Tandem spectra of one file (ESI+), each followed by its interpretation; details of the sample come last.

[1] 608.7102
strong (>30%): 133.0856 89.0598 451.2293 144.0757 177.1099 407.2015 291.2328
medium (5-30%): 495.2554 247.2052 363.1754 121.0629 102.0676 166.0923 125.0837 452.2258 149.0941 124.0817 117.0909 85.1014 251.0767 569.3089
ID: Small ions: 117.0909 C6H13O2+, 89.0598 C4H9O2+, 85.1014 C6H13+. Often a marker: 89.0598 (polyethylene glycol unit); isomers are possible. Elutes at 389 s.

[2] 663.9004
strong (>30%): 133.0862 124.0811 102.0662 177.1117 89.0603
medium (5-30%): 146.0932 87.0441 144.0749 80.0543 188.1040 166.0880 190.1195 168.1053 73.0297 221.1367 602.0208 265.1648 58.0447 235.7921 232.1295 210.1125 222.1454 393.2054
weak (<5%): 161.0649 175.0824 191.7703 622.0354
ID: Small ions: 102.0662 C3H8N3O+, 87.0441 C4H7O2+. Elutes at 303 s.

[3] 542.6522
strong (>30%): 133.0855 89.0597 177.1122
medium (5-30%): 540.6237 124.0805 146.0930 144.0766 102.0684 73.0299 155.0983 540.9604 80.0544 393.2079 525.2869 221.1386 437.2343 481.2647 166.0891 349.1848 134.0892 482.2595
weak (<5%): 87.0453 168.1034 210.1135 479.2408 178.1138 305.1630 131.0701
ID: Small ions: 89.0597 C4H9O2+. Often a marker: 89.0597 (polyethylene glycol unit); isomers are possible. Elutes at 255 s.

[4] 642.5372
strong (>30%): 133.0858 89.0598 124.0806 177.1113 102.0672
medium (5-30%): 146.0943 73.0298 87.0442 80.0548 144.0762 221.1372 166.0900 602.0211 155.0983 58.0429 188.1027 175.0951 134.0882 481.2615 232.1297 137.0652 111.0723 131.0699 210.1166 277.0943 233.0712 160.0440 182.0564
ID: Small ions: 89.0598 C4H9O2+, 87.0442 C4H7O2+. Often a marker: 89.0598 (polyethylene glycol unit); isomers are possible. Elutes at 299 s.

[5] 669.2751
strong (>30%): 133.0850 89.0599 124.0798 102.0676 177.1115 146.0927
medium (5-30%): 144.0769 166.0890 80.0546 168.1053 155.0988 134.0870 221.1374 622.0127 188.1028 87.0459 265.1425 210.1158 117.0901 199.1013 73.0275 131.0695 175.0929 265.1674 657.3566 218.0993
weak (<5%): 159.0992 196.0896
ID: Small ions: 89.0599 C4H9O2+. Often a marker: 89.0599 (polyethylene glycol unit); isomers are possible. Elutes at 303 s.

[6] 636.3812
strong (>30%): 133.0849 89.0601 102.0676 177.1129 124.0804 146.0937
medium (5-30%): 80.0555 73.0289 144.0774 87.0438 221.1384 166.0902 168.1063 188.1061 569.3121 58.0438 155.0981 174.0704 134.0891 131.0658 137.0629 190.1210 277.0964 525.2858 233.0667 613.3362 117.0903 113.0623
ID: Small ions: 89.0601 C4H9O2+, 87.0438 C4H7O2+. Often a marker: 89.0601 (polyethylene glycol unit); isomers are possible. Elutes at 301 s.

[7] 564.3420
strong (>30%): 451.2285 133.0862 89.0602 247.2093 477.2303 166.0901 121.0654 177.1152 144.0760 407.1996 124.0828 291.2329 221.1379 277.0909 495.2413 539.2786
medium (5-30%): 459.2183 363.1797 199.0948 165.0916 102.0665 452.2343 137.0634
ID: Small ions: 102.0665 C3H8N3O+. Elutes at 390 s.

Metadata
Species: Homo sapiens
Acquired on: impact
Run details: clinical group: inflammatory bowel disease; material: intestinal biopsy
